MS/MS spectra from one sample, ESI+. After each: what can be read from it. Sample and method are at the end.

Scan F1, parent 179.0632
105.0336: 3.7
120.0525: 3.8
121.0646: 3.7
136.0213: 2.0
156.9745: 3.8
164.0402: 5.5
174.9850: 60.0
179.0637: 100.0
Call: The ion is C9H11N2S+. This scan alone may not settle the call. Retention 4.3 min.

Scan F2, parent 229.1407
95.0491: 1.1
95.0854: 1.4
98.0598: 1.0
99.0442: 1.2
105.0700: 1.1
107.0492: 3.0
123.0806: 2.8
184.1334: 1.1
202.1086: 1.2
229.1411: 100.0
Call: The ion is C10H22NaO4+. Another ion of the same compound would help confirm this. Retention 4.4 min.

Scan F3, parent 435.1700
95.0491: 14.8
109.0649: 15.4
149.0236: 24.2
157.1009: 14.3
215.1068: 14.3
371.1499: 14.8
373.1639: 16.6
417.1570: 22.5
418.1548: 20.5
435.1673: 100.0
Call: Fragments with one fitting formula: 157.1009 C12H13+, 109.0649 C7H9O+, 95.0491 C6H7O+. No formula scored well. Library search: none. Retention 4.4 min.

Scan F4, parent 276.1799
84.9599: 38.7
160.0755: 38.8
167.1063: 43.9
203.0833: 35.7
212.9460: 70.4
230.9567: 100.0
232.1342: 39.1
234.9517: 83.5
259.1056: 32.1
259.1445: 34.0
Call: No formula scored well. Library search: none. Retention 4.3 min.

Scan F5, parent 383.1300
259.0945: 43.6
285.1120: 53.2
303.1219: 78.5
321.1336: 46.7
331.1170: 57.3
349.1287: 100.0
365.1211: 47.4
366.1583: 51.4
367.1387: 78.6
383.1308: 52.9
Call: Likely metal adduct ion. Retention 4.2 min.

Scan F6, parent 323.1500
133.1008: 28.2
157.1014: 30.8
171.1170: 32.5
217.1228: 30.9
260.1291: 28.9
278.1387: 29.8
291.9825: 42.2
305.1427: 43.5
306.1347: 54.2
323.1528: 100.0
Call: Probably not a sample metabolite as such: calcium adduct ion, CaC14H28O4Na+. Retention 4.3 min.

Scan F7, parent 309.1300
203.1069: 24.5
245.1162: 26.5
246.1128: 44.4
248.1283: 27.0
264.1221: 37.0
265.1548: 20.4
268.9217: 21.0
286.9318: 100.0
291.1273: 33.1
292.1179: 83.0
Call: Ion formula probably C16H21O6+. Much of the strong signal is not assigned to this ion. Retention 4.2 min.

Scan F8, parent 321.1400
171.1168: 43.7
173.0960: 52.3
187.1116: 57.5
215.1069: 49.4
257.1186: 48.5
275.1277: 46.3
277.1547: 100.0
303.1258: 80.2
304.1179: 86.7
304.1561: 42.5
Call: Probably not a sample metabolite as such: calcium adduct ion, CaC11H27N3O3S+. Retention 4.3 min.

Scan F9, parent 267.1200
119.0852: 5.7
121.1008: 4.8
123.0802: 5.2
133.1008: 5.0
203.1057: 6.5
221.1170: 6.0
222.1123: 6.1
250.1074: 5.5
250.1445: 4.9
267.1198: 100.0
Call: Ion formula probably C12H20NaO5+. Another ion of the same compound would help confirm this. Retention 4.3 min.
Peak formulas, by exact mass: 267.1198 C12H20NaO5+ precursor; 133.1008 C10H13+; 123.0802 C8H11O+; 121.1008 C9H13+; 119.0852 C9H11+

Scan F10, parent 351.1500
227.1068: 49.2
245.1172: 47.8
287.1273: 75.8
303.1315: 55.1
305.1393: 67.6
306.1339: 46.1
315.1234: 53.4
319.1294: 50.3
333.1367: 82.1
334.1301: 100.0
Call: Probably not a sample metabolite as such: calcium adduct ion, CaC14H31O5S+. Retention 4.3 min.

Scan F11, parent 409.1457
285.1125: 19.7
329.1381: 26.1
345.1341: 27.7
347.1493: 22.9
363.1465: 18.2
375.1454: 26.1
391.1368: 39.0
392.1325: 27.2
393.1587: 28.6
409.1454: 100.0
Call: Losses from the precursor: H2O to 391.1368. No formula scored well. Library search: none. Retention 4.4 min.

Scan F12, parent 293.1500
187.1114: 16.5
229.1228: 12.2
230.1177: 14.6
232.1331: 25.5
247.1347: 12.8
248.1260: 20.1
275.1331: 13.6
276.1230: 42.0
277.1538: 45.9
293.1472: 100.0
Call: Losses from the precursor: NH3 to 276.1230. Ranked ion formulas (unconfirmed): C15H21N2O4+ (score 0.61, explains 80%). Assuming C15H21N2O4+: assigned ions: 276.1230 C15H18NO4+, 232.1331 C14H18NO2+, 230.1177 C14H16NO2+, 187.1114 C13H15O+. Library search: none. Retention 4.4 min.

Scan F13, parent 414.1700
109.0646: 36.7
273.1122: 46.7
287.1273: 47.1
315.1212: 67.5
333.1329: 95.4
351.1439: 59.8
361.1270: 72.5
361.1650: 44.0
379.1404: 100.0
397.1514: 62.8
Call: Likely metal adduct ion. Retention 4.5 min.

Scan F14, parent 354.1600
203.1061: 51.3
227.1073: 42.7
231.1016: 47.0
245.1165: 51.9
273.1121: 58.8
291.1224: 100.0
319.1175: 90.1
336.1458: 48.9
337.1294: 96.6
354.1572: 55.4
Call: Probably not a sample metabolite as such: calcium adduct ion, CaC11H30N4O4S+. Retention 4.3 min.

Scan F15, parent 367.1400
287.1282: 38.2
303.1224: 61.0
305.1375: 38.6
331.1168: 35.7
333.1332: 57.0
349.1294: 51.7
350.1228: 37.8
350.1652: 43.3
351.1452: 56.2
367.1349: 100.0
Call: Likely metal adduct ion. Retention 4.4 min.

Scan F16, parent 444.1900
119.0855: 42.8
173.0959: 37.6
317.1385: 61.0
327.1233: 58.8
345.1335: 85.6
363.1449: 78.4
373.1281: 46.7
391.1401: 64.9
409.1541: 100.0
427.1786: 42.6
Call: Losses from the precursor: H2O + NH3 to 409.1541. Fragments with one fitting formula: 119.0855 C9H11+. No formula scored well. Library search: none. Retention 4.3 min.

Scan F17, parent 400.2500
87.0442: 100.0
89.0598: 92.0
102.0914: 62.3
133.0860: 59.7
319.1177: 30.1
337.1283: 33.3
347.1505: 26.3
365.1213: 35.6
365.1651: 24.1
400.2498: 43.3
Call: Fragments with one fitting formula: 133.0860 C6H13O3+, 102.0914 C5H12NO+, 89.0598 C4H9O2+, 87.0442 C4H7O2+. No formula scored well. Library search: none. Retention 4.6 min.

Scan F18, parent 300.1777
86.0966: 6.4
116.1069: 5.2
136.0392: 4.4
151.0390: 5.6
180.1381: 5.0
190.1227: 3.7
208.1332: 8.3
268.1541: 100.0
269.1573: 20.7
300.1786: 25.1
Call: Fragments with one fitting formula: 116.1069 C6H14NO+, 86.0966 C5H12N+. No formula scored well. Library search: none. Retention 4.3 min.

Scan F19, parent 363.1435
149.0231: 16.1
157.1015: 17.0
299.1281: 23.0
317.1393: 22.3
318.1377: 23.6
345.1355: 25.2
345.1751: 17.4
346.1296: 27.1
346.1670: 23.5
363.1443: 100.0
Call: C19H23O7+; most likely C19H22O7 as [M+H]+. No structure assigned. Retention 4.3 min.
Peak formulas, by exact mass: 363.1443 C19H23O7+ precursor; 317.1393 C18H21O5+; 299.1281 C18H19O4+; 157.1015 C12H13+; 149.0231 C8H5O3+
Possible structures for C19H22O7 [M+H]+ (probability): 0.15 Shinjulactone B, CC1=CC(=O)OC1C1(C)CC2OC(=O)CC3C(C)C(=O)C(O)=C1C23CO; 0.03 Diosbulbin C, CC12CC(c3ccoc3)OC13CC(OC3=O)C1C(C(=O)O)CC(O)CC12; 0.82 other

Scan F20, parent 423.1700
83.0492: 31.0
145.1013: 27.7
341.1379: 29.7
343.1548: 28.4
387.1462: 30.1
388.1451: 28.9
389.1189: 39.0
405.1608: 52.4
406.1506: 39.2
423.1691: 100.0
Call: Probably not a sample metabolite as such: calcium adduct ion, CaC17H34NO6Cl+. Retention 4.3 min.

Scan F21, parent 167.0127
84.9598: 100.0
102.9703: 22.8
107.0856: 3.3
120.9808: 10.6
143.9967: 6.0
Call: Likely inorganic or metal-containing ion. Retention 4.2 min.

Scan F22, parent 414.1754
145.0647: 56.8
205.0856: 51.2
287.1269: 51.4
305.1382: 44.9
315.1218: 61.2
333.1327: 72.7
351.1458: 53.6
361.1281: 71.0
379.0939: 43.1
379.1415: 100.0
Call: C19H28NO9+; most likely C19H24O9 as [M+NH4]+. No structure assigned. Retention 4.2 min.
Peak formulas, by exact mass: 361.1281 C19H21O7+; 333.1327 C18H21O6+; 315.1218 C18H19O5+; 305.1382 C17H21O5+; 287.1269 C17H19O4+; 205.0856 C12H13O3+; 145.0647 C10H9O+

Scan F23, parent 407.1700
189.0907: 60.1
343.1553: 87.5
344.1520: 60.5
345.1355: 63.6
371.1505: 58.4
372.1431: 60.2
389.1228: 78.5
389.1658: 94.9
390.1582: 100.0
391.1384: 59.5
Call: Losses from the precursor: 2 H2O to 371.1505, CH2O2 + H2O to 343.1553. No formula scored well. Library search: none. Retention 4.6 min.

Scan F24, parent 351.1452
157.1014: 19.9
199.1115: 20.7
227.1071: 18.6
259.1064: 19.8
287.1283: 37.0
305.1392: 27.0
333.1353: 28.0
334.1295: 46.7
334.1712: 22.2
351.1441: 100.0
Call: C18H23O7+; most likely C18H22O7 as [M+H]+. No structure assigned. Retention 4.4 min.
Peak formulas, by exact mass: 351.1441 C18H23O7+ precursor; 305.1392 C17H21O5+; 287.1283 C17H19O4+; 227.1071 C15H15O2+; 199.1115 C14H15O+; 157.1014 C12H13+

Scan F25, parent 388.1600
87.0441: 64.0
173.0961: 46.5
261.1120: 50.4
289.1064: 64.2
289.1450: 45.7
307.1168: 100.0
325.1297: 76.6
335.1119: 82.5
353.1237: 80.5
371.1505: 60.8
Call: Ion formula probably C17H26NO9+. Retention 4.2 min.
Peak formulas, by exact mass: 353.1237 C17H21O8+; 335.1119 C17H19O7+; 325.1297 C16H21O7+; 307.1168 C16H19O6+; 289.1064 C16H17O5+; 261.1120 C15H17O4+; 173.0961 C12H13O+; 87.0441 C4H7O2+
Possible structures for C17H22O9 [M+NH4]+ (probability): 0.14 O=COC1CCC(C(=O)C2CCC(C(=O)O)C(C(=O)O)C2)CC1OC=O; 0.86 other

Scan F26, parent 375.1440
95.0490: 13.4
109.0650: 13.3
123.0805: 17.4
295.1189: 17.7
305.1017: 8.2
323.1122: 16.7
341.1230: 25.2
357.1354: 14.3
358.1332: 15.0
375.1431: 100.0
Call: Ion formula probably C20H23O7+. Retention 4.2 min.
Peak formulas, by exact mass: 375.1431 C20H23O7+ precursor; 323.1122 C16H19O7+; 305.1017 C16H17O6+; 295.1189 C15H19O6+; 123.0805 C8H11O+; 109.0650 C7H9O+; 95.0490 C6H7O+

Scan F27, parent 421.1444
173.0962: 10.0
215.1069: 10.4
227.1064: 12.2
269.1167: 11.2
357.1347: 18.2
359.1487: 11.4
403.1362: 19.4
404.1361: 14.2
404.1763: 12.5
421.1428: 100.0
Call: No formula scored well. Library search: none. Retention 4.5 min.

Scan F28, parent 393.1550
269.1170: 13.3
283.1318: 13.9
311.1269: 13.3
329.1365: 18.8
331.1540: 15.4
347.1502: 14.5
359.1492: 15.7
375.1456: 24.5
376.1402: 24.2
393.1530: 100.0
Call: Likely metal adduct ion. Retention 4.5 min.

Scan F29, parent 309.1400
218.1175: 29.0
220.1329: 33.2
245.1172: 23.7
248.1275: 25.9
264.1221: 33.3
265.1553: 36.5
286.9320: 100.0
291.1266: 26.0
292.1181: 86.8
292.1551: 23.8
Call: No formula scored well. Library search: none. Retention 4.3 min.

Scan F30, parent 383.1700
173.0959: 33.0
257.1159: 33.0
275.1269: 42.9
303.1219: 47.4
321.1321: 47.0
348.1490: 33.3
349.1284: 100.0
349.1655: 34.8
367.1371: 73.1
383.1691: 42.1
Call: C19H27O8+; most likely C19H26O8 as [M+H]+. No structure assigned. Retention 4.4 min.
Peak formulas, by exact mass: 383.1691 C19H27O8+ precursor; 349.1284 C18H21O7+; 321.1321 C17H21O6+; 303.1219 C17H19O5+; 275.1269 C16H19O4+; 173.0959 C12H13O+

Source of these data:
Source given for the study: environmental samples
Acquired on: Q Exactive
Preparation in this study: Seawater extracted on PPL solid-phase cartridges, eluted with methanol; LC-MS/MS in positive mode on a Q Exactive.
Sample: method: positive mode; material: seawater dissolved organic matter; extract: PPL solid-phase extraction
Project: Marine DOM Hawaii K-Bay Survey
Tags: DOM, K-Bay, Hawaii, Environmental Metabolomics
